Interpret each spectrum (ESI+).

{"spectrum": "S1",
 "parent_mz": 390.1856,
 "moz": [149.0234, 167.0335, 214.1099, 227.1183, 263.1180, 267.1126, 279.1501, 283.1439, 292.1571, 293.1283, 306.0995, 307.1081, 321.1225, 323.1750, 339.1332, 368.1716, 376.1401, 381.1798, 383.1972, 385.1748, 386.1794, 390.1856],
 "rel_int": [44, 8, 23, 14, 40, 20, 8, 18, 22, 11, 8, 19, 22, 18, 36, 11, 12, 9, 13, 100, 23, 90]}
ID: No annotation. Retention 19.0 min.

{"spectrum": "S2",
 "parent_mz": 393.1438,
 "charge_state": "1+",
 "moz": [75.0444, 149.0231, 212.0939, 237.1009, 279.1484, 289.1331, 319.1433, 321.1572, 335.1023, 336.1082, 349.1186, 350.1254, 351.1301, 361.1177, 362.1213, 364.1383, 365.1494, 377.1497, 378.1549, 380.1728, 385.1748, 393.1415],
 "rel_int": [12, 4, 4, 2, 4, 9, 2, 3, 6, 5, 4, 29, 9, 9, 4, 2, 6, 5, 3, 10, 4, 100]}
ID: Precursor loses CO to 365.1494, CH4O to 361.1177. Low-mass fragments fit 75.0444 C3H7O2+. Retention 19.0 min.

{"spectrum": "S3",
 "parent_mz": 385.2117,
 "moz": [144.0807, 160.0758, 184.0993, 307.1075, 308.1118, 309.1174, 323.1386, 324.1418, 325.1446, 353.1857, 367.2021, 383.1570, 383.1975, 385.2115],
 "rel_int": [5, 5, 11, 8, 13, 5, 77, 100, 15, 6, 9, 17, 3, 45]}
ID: Tentative composition C22H29N2O4+. Retention 19.1 min.

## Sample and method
Species: Mitragyna speciosa
Acquired on: Q Exactive Plus
Strain: red vein
Material: leaf
Method: positive mode, Q Exactive Plus
Project: Mitragyna speciosa alkaloid fraction from MeOH crude extract
Tags: Natural Product
MassIVE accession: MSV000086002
